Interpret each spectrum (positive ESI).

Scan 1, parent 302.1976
(302.1957,100) = C15H28NO5+ precursor
(102.0917,78) = C5H12NO+
(123.1169,22) = C9H15+
(62.0608,4) = C2H8NO+
(128.1070,2)
Annotation: Tentatively CC1(C)CC(OC(=O)CCC(=O)O)CC(C)(C)N1CCO (C15H27NO5, [M+H]+). Estimated probability 0.65. Eluted at 324 s.
Ranked candidates for C15H27NO5 [M+H]+: CC1(C)CC(OC(=O)CCC(=O)O)CC(C)(C)N1CCO, p=0.65 | CC1(C)CC(O)CC(C)(C)N1CCOC(=O)CCC(=O)O, p=0.05 | CCON1C(C)(C)CC(OC(=O)CCC(=O)O)CC1(C)C, p=0.04 | CC(O)N1C(C)(C)CC(OC(=O)CCC(=O)O)CC1(C)C, p=0.03 | none of these, p=0.23

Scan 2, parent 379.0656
(233.0267,100) = C6H10NaO8+
(169.0259,26) = C9H6NaO2+
(147.0439,25) = C9H7O2+
(379.0632,21) = C15H16NaO10+ precursor
(215.0158,4) = C6H8NaO7+
Annotation: Tentatively Coumaroyl + C6H9O8, O=C(C=Cc1ccc(O)cc1)OC(C(=O)O)C(O)C(O)C(O)C(=O)O (C15H16O10, [M+Na]+). Estimated probability 0.66. Eluted at 328 s.
Ranked candidates for C15H16O10 [M+Na]+: Coumaroyl + C6H9O8, O=C(C=Cc1ccc(O)cc1)OC(C(=O)O)C(O)C(O)C(O)C(=O)O, p=0.66 | none of these, p=0.34

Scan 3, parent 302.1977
(302.1959,100) = C15H28NO5+ precursor
(102.0917,64) = C5H12NO+
(123.1169,19) = C9H15+
(62.0608,3) = C2H8NO+
(184.1695,2)
(128.1070,2)
Annotation: Tentatively CC1(C)CC(OC(=O)CCC(=O)O)CC(C)(C)N1CCO (C15H27NO5, [M+H]+). Estimated probability 0.65. Eluted at 331 s.
Ranked candidates for C15H27NO5 [M+H]+: CC1(C)CC(OC(=O)CCC(=O)O)CC(C)(C)N1CCO, p=0.65 | CC1(C)CC(O)CC(C)(C)N1CCOC(=O)CCC(=O)O, p=0.05 | CCON1C(C)(C)CC(OC(=O)CCC(=O)O)CC1(C)C, p=0.04 | CC(O)N1C(C)(C)CC(OC(=O)CCC(=O)O)CC1(C)C, p=0.03 | none of these, p=0.23

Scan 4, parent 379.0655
(233.0267,100) = C6H10NaO8+
(169.0259,20) = C9H6NaO2+
(147.0440,20) = C9H7O2+
(379.0633,16) = C15H16NaO10+ precursor
Annotation: Tentatively Coumaroyl + C6H9O8, O=C(C=Cc1ccc(O)cc1)OC(C(=O)O)C(O)C(O)C(O)C(=O)O (C15H16O10, [M+Na]+). Estimated probability 0.66. Eluted at 334 s.
Ranked candidates for C15H16O10 [M+Na]+: Coumaroyl + C6H9O8, O=C(C=Cc1ccc(O)cc1)OC(C(=O)O)C(O)C(O)C(O)C(=O)O, p=0.66 | none of these, p=0.34

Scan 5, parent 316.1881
(229.1546,100) = C11H21N2O3+ loss of C3H5NO2
(157.0971,73) = C7H13N2O2+
(185.0920,61) = C8H13N2O3+
(316.1866,24) = C14H26N3O5+ precursor
(70.0658,20) = C4H8N+
(86.0970,15) = C5H12N+
(132.1020,7) = C6H14NO2+
(298.1759,3)
Annotation: Ion C14H26N3O5+, likely [M+H]+ of C14H25N3O5; structure open. Estimated probability 0.99. Eluted at 335 s.
Ranked candidates for C14H25N3O5 [M+H]+: Ser-Pro-Ile, CCC(C)C(NC(=O)C1CCCN1C(=O)C(N)CO)C(=O)O, p=0.30 | Ser-Pro-Leu, CC(C)CC(NC(=O)C1CCCN1C(=O)C(N)CO)C(=O)O, p=0.21 | none of these, p=0.49

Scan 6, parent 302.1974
(302.1960,100) = C15H28NO5+ precursor
(102.0917,58) = C5H12NO+
(123.1170,17) = C9H15+
(215.9707,3)
(62.0608,3) = C2H8NO+
(86.0969,3) = C5H12N+
(199.1804,2)
(184.1695,2)
(128.1071,2)
Annotation: Tentatively CC1(C)CC(OC(=O)CCC(=O)O)CC(C)(C)N1CCO (C15H27NO5, [M+H]+). Estimated probability 0.64. Eluted at 337 s.
Ranked candidates for C15H27NO5 [M+H]+: CC1(C)CC(OC(=O)CCC(=O)O)CC(C)(C)N1CCO, p=0.64 | CC1(C)CC(O)CC(C)(C)N1CCOC(=O)CCC(=O)O, p=0.05 | CCON1C(C)(C)CC(OC(=O)CCC(=O)O)CC1(C)C, p=0.04 | CC(O)N1C(C)(C)CC(OC(=O)CCC(=O)O)CC1(C)C, p=0.03 | none of these, p=0.24

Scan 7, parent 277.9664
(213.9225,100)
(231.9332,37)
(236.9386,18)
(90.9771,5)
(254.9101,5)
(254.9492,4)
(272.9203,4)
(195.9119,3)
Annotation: Reads as inorganic or metal-containing ion. Estimated probability 0.80. Eluted at 339 s.

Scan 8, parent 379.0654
(233.0267,100) = C6H10NaO8+
(169.0259,23) = C9H6NaO2+
(379.0634,21) = C15H16NaO10+ precursor
(147.0440,19) = C9H7O2+
Annotation: Tentatively Coumaroyl + C6H9O8, O=C(C=Cc1ccc(O)cc1)OC(C(=O)O)C(O)C(O)C(O)C(=O)O (C15H16O10, [M+Na]+). Estimated probability 0.66. Eluted at 341 s.
Ranked candidates for C15H16O10 [M+Na]+: Coumaroyl + C6H9O8, O=C(C=Cc1ccc(O)cc1)OC(C(=O)O)C(O)C(O)C(O)C(=O)O, p=0.66 | none of these, p=0.34

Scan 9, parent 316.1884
(229.1546,100) = C11H21N2O3+ loss of C3H5NO2
(157.0971,73) = C7H13N2O2+
(185.0920,62) = C8H13N2O3+
(316.1867,25) = C14H26N3O5+ precursor
(70.0658,18) = C4H8N+
(86.0970,17) = C5H12N+
(132.1019,6) = C6H14NO2+
(215.1360,6)
(298.1762,3)
Annotation: Ion C14H26N3O5+, likely [M+H]+ of C14H25N3O5; structure open. Estimated probability 0.99. Eluted at 342 s.
Ranked candidates for C14H25N3O5 [M+H]+: Ser-Pro-Ile, CCC(C)C(NC(=O)C1CCCN1C(=O)C(N)CO)C(=O)O, p=0.30 | Ser-Pro-Leu, CC(C)CC(NC(=O)C1CCCN1C(=O)C(N)CO)C(=O)O, p=0.21 | none of these, p=0.49

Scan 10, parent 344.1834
(185.0919,100) = C8H13N2O3+
(229.1546,86) = C11H21N2O3+
(213.0868,47) = C9H13N2O4+
(86.0969,32) = C5H12N+
(70.0658,28) = C4H8N+
(309.1443,25) = C15H21N2O5+ loss of H2O + NH3
(344.1816,19) = C15H26N3O6+ precursor
(267.1338,15) = C13H19N2O4+ loss of C2H7NO2
(216.7559,15)
(132.1020,11) = C6H14NO2+
Annotation: [M+H]+ of C15H25N3O6; a weak lead is Asp-Pro-Ile, CCC(C)C(NC(=O)C1CCCN1C(=O)C(N)CC(=O)O)C(=O)O or something close to it. Estimated probability 0.52. Eluted at 343 s.
Ranked candidates for C15H25N3O6 [M+H]+: Asp-Pro-Ile, CCC(C)C(NC(=O)C1CCCN1C(=O)C(N)CC(=O)O)C(=O)O, p=0.34 | Asp-Pro-Leu, CC(C)CC(NC(=O)C1CCCN1C(=O)C(N)CC(=O)O)C(=O)O, p=0.16 | none of these, p=0.50

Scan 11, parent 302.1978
(302.1962,100) = C15H28NO5+ precursor
(102.0917,57) = C5H12NO+
(123.1170,18) = C9H15+
(70.0658,3) = C4H8N+
(62.0608,3) = C2H8NO+
(184.1695,2) = C11H22NO+
(72.0815,2)
(128.1072,2)
(86.0970,2)
Annotation: Tentatively CC1(C)CC(OC(=O)CCC(=O)O)CC(C)(C)N1CCO (C15H27NO5, [M+H]+). Estimated probability 0.63. Eluted at 343 s.
Ranked candidates for C15H27NO5 [M+H]+: CC1(C)CC(OC(=O)CCC(=O)O)CC(C)(C)N1CCO, p=0.63 | CC1(C)CC(O)CC(C)(C)N1CCOC(=O)CCC(=O)O, p=0.05 | CCON1C(C)(C)CC(OC(=O)CCC(=O)O)CC1(C)C, p=0.04 | CC(O)N1C(C)(C)CC(OC(=O)CCC(=O)O)CC1(C)C, p=0.03 | none of these, p=0.25

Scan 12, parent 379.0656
(233.0267,100) = C6H10NaO8+
(169.0259,23) = C9H6NaO2+
(379.0633,23) = C15H16NaO10+ precursor
(147.0439,20) = C9H7O2+
Annotation: Tentatively Coumaroyl + C6H9O8, O=C(C=Cc1ccc(O)cc1)OC(C(=O)O)C(O)C(O)C(O)C(=O)O (C15H16O10, [M+Na]+). Estimated probability 0.66. Eluted at 348 s.
Ranked candidates for C15H16O10 [M+Na]+: Coumaroyl + C6H9O8, O=C(C=Cc1ccc(O)cc1)OC(C(=O)O)C(O)C(O)C(O)C(=O)O, p=0.66 | none of these, p=0.34

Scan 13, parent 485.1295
(347.0946,100) = C12H20NaO10+
(365.1052,86) = C12H22NaO11+
(485.1263,65) = C19H26NaO13+ precursor
(406.8569,4)
Annotation: Ion C19H26NaO13+, likely [M+Na]+ of C19H26O13; structure open. Another ion of the same compound would help confirm this. Estimated probability 0.86. Eluted at 349 s.

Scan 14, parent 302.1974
(302.1961,100) = C15H28NO5+ precursor
(102.0917,56) = C5H12NO+
(123.1169,17) = C9H15+
(86.0969,12) = C5H12N+
(199.1804,9)
(129.1023,8)
(257.0591,8)
(217.8523,8)
(189.1233,4)
(237.9079,4)
Annotation: Tentatively CC1(C)CC(OC(=O)CCC(=O)O)CC(C)(C)N1CCO (C15H27NO5, [M+H]+). A better scan would help confirm this. Estimated probability 0.55. Eluted at 354 s.
Ranked candidates for C15H27NO5 [M+H]+: CC1(C)CC(OC(=O)CCC(=O)O)CC(C)(C)N1CCO, p=0.55 | CC1(C)CC(O)CC(C)(C)N1CCOC(=O)CCC(=O)O, p=0.04 | CCON1C(C)(C)CC(OC(=O)CCC(=O)O)CC1(C)C, p=0.03 | CC(O)N1C(C)(C)CC(OC(=O)CCC(=O)O)CC1(C)C, p=0.03 | none of these, p=0.35

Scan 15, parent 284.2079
(239.1487,100) = C10H23O6+ loss of C2H7N
(133.0859,59) = C6H13O3+
(89.0602,39) = C4H9O2+
(177.1120,12)
(151.0963,6) = C6H15O4+
(195.1226,5) = C8H19O5+ loss of C4H11NO
(215.1717,4)
Annotation: Tentatively 3,6,9,12,15-Pentaoxaheptadecan-1-ol, CCOCCOCCOCCOCCOCCO (C12H26O6, [M+NH4]+). Class: Organooxygen compounds. Estimated probability 0.55. Eluted at 359 s.
Ranked candidates for C12H26O6 [M+NH4]+: 3,6,9,12,15-Pentaoxaheptadecan-1-ol, CCOCCOCCOCCOCCOCCO, p=0.55 | none of these, p=0.45

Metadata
Species: Euploea core
Mass spectrometer: Q Exactive
Study design: Untargeted metabolomics of a gut segment (midgut, MG1) from the butterfly Euploea core.
Project: Euploeacore ECMG1gutsegment untargeted mzxml
